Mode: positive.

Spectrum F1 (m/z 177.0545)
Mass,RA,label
107.0851,2,
117.0693,2,
121.0283,2,
121.0644,2,
121.1012,3,
131.0852,6,
135.0803,4,
135.1165,2,
149.0231,100,C8H5O3+ loss of C2H4
149.0956,6,
159.0803,6,
159.1162,5,
ID: Tentatively Monoethyl phthalate, CCOC(=O)c1ccccc1C(=O)O (C10H10O4, [M+H-H2O]+). Retention 14.0 min.
Ranked candidates for C10H10O4 [M+H-H2O]+: Monoethyl phthalate, CCOC(=O)c1ccccc1C(=O)O 0.65; other 0.35

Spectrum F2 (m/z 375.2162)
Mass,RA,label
91.0541,13,C7H7+
95.0853,15,C7H11+
113.0599,21,C6H9O2+
119.0855,16,C9H11+
121.0646,13,C8H9O+
131.0851,15,C10H11+
143.0862,13,C11H11+
145.1016,21,C11H13+
147.0801,15,C10H11O+
151.0750,14,C9H11O2+
159.0801,15,C11H11O+
159.1165,14,C12H15+
169.1013,16,C13H13+
187.1113,18,C13H15O+
189.1268,13,C13H17O+
215.1067,21,C14H15O2+
220.9837,20,
222.9812,27,
233.1169,20,C14H17O3+
301.8999,100,
357.2313,14,
375.2185,53,precursor
ID: Tentative composition C22H31O5+. Retention 14.4 min.

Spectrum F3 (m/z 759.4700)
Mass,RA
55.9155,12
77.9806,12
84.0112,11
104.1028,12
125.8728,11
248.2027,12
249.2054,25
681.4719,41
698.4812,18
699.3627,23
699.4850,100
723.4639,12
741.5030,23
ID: Tentative composition C42H65N2O10+. The selected precursor is its M+2 isotope peak. Retention 13.9 min.

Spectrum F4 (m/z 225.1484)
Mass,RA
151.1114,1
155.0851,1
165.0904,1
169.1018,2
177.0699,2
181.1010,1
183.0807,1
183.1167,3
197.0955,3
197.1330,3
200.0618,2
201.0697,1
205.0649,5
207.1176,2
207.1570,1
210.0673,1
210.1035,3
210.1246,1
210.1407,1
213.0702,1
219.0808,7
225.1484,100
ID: Tentative composition C13H21O3+. A better scan would help confirm this. Retention 13.3 min.

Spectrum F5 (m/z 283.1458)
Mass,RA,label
131.0855,18,C10H11+
133.1012,21,C10H13+
143.0854,13,C11H11+
145.1012,16,C11H13+
155.0854,27,C12H11+
157.1010,19,
159.1167,38,C12H15+
169.1009,15,C13H13+
171.1168,14,C13H15+
183.1166,14,C14H15+
195.0936,31,C12H16Cl+ loss of C4H8O2
199.1480,47,C15H19+ loss of CH5ClO2
201.1639,46,C15H21+ loss of CH3ClO2
211.1481,87,C16H19+ loss of H5ClO2
217.1586,57,C15H21O+ loss of CH3ClO
229.1586,100,C16H21O+ loss of H3ClO
235.1248,65,C15H20Cl+ loss of CH4O2
247.1248,27,C16H20Cl+ loss of 2 H2O
247.1680,13,
253.1355,29,C15H22ClO+ loss of CH2O
265.1357,33,C16H22ClO+ loss of H2O
283.1457,56,precursor
ID: Tentative composition C16H24ClO2+. Retention 13.7 min.

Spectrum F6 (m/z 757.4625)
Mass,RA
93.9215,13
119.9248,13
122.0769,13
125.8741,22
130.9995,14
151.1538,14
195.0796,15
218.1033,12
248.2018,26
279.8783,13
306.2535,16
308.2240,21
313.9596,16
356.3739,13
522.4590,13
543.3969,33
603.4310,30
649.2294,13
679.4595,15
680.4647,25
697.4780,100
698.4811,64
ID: Tentative composition C42H65N2O10+. A better scan would help confirm this. Retention 13.8 min.

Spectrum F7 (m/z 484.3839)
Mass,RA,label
69.0421,6,
76.1049,6,
89.0595,52,C4H9O2+
104.1069,100,
111.1170,10,C8H15+
132.1017,30,
133.0858,60,C6H13O3+
135.0810,6,C9H11O+
149.0217,7,
149.9897,7,
153.8753,7,
177.1135,14,
178.1086,11,
187.1113,6,C13H15O+
256.1540,7,C13H22NO4+
256.7482,6,
283.1782,14,
298.1136,6,
320.9696,7,
338.7395,7,
448.6966,5,
458.2003,6,
ID: Composition C24H54NO8+; not identified further. A better scan would help confirm this. Retention 14.4 min.

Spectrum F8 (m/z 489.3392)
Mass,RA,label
184.0735,8,C9H12O4+•
185.0768,2,
257.0789,1,
305.1568,1,
373.0901,3,
417.1762,1,
417.1991,1,
417.2462,34,C19H38NaO8+ loss of C5H12
418.2494,6,
489.3392,100,precursor
ID: Ion C24H50NaO8+, likely [M+Na]+ of C24H50O8; structure open. Retention 14.1 min.
Ranked candidates for C24H50O8 [M+Na]+: OCCCCCCCCCCCCOCCOCCOCCOCCOCCOCCO 0.22; CCCCCCCCCCOCCOCCOCCOCCOCCOCCOCCO 0.18; CCCCCCCCCCC(O)COCCOCCOCCOCCOCCOCCO 0.10; CC(C)CCCCCCCOCCOCCOCCOCCOCCOCCOCCO 0.07; other 0.43

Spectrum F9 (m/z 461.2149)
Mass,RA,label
95.0852,2,C7H11+
107.0850,2,C8H11+
129.0526,4,C4H10NaO3+
133.1011,1,C10H13+
135.0797,1,C9H11O+
149.0958,1,C10H13O+
375.1414,16,C18H24NaO7+ loss of C5H10O
389.2476,3,
461.2155,100,precursor
ID: Tentative composition C23H34NaO8+. Retention 13.3 min.

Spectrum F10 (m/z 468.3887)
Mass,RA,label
69.0696,8,C5H9+
83.0852,7,C6H11+
89.0595,80,
97.1009,16,C7H13+
107.0702,5,C4H11O3+
109.1013,4,C8H13+
111.1166,22,C8H15+
133.0858,100,
151.0962,15,C6H15O4+
177.1122,11,
195.1226,10,C8H19O5+
239.1488,74,C10H23O6+
319.8705,3,
ID: Tentatively Hexaethylene glycol monododecyl ether, CCCCCCCCCCCCOCCOCCOCCOCCOCCOCCO or a related isomer (C24H50O7, [M+NH4]+). Retention 14.0 min.
Ranked candidates for C24H50O7 [M+NH4]+: OCCCCCCCCCCCCCCOCCOCCOCCOCCOCCO (in silico) 0.08; CCCCCCCCCCCCC(O)COCCOCCOCCOCCOCCO 0.06; Hexaethylene glycol monododecyl ether, CCCCCCCCCCCCOCCOCCOCCOCCOCCOCCO 0.04; other 0.82

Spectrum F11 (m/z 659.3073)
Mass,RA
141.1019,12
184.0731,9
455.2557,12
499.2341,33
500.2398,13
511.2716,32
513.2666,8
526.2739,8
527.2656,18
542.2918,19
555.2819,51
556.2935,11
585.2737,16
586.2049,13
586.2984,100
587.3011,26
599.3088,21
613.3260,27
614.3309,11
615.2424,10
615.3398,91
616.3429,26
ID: Composition C36H43N4O8+; not identified further. A better scan would help confirm this. Retention 13.3 min.

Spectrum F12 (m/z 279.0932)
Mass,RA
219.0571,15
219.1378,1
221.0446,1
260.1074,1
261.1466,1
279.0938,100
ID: Tentative composition C18H16OP+. A better scan would help confirm this. Retention 13.4 min.

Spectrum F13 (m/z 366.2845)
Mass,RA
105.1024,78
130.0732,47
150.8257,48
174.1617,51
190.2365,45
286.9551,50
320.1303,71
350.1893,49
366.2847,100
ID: Composition C18H40NO6+; not identified further. A better scan would help confirm this. Retention 13.6 min.

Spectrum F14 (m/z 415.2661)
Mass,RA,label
217.1046,38,C8H18NaO5+
218.1084,2,
397.2559,4,C20H38NaO6+ loss of H2O
415.2666,100,precursor
ID: Ion C20H40NaO7+, likely [M+Na]+ of C20H40O7; structure open. Retention 14.1 min.

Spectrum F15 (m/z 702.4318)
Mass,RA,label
52.9848,6,
141.1021,100,C7H13N2O+
202.1403,5,
229.1953,10,C17H25+
233.8877,6,
251.9339,5,
255.2129,12,
271.2328,7,
272.2370,56,C19H30N+
304.2672,21,
315.1337,33,C17H19N2O4+
321.7675,6,
338.1755,7,C21H24NO3+
416.2637,25,C21H38NO7+
458.3138,15,C27H42N2O4+•
499.3283,11,C30H45NO5+•
553.4398,6,
586.4087,11,C35H56NO6+
640.4612,15,
658.4719,18,
684.4564,22,
699.6207,6,
ID: Ion C38H60N3O9+, likely [M+H]+ of C38H59N3O9; structure open. A better scan would help confirm this. Retention 13.8 min.

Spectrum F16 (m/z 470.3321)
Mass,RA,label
59.0489,4,C3H7O+
73.0646,83,C4H9O+
87.0440,10,C4H7O2+
135.0804,6,C9H11O+
145.0860,100,C7H13O3+
196.1329,4,C11H18NO2+
242.1389,6,C12H20NO4+
ID: Ion C22H48NO9+, likely [M+NH4]+ of C22H44O9; structure open. Retention 14.2 min.

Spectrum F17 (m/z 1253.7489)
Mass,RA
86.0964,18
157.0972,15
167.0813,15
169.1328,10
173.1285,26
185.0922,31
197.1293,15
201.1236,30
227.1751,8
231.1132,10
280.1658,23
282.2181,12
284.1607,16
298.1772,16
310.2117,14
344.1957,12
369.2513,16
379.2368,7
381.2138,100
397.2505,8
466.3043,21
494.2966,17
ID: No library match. Formula: undetermined. Small ions: 173.1285 C8H17N2O2+, 167.0813 C8H11N2O2+, 157.0972 C7H13N2O2+, 86.0964 C5H12N+. Retention 13.2 min.

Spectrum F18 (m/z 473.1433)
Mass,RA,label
131.0494,2,
133.0284,3,
149.0233,100,C8H5O3+
175.0389,17,C10H7O3+
177.0545,3,
193.0495,69,C10H9O4+
219.0646,5,C12H11O4+
237.0742,2,
263.0910,4,C14H15O5+
341.0655,72,C18H13O7+
343.0827,3,
359.0760,52,C18H15O8+
385.0917,94,C20H17O8+ loss of C4H8O2
429.1177,43,C22H21O9+ loss of C2H4O
473.1435,16,precursor
ID: Tentatively O=C1OCCOCCOC(=O)c2cccc(c2)C(=O)OCCOCCOC(=O)c2cccc1c2 or a related isomer (C24H24O10, [M+H]+). Retention 14.1 min.
Ranked candidates for C24H24O10 [M+H]+: O=C1OCCOCCOC(=O)c2ccc(cc2)C(=O)OCCOCCOC(=O)c2ccc1cc2 0.30; O=C1OCCOCCOC(=O)c2cccc(c2)C(=O)OCCOCCOC(=O)c2cccc1c2 0.10; O=C1OCCOCCOC(=O)c2ccccc2C(=O)OCCOCCOC(=O)c2ccccc21 0.05; other 0.55

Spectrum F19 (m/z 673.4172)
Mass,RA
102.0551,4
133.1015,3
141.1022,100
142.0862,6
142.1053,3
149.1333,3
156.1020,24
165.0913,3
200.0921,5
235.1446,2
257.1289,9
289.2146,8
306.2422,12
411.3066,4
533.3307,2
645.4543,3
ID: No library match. Formula candidates: C36H57N4O8+ 0.10. Small ions: 156.1020 C8H14NO2+, 142.0862 C7H12NO2+, 141.1022 C7H13N2O+. Retention 13.3 min.

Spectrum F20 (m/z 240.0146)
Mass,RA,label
179.9938,97,C8H6NS2+ loss of C2H4O2
180.9971,4,
198.0045,7,C8H8NOS2+ loss of C2H2O
207.9887,100,C9H6NOS2+ loss of CH4O
208.9914,4,
240.0152,30,precursor
ID: Likely methyl 2-(1,3-benzothiazol-2-ylsulfanyl)acetate, COC(=O)CSc1nc2ccccc2s1 (C10H9NO2S2, [M+H]+). Retention 14.2 min.
Ranked candidates for C10H9NO2S2 [M+H]+: methyl 2-(1,3-benzothiazol-2-ylsulfanyl)acetate, COC(=O)CSc1nc2ccccc2s1 0.80; other 0.20

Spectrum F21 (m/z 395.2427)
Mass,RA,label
89.0596,34,
133.0856,13,
147.0810,12,C10H11O+
161.0962,100,C11H13O+
171.0804,8,C12H11O+
175.1116,10,C12H15O+
185.0964,14,C13H13O+
187.1118,42,C13H15O+
189.0912,48,C12H13O2+
201.1271,18,C14H17O+
205.1227,9,C13H17O2+
212.1195,25,C15H16O+•
215.1066,12,C14H15O2+
219.1389,11,
227.1432,94,
245.1535,84,C16H21O2+
263.1640,12,C16H23O3+
271.1693,21,
289.1801,47,C18H25O3+
307.1931,9,
333.2070,10,
383.9980,10,
ID: Tentative composition C22H35O6+. Retention 13.3 min.

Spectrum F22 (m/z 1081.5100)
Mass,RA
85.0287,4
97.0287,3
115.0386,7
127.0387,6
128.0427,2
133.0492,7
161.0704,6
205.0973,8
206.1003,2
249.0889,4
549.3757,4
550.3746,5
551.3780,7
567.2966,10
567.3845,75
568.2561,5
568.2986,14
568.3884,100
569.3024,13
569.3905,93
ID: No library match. Formula: undetermined. Small ions: 161.0704 C9H9N2O+, 133.0492 C5H9O4+, 127.0387 C6H7O3+, 115.0386 C5H7O3+. Retention 13.9 min.

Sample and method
Source given for the study: environmental samples
Instrument: Q Exactive
Preparation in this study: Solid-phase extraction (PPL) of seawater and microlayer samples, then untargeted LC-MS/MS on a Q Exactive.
Material: total organic matter
Extract: solid-phase extraction (PPL)
Setting: seaspray mesocosm
Study: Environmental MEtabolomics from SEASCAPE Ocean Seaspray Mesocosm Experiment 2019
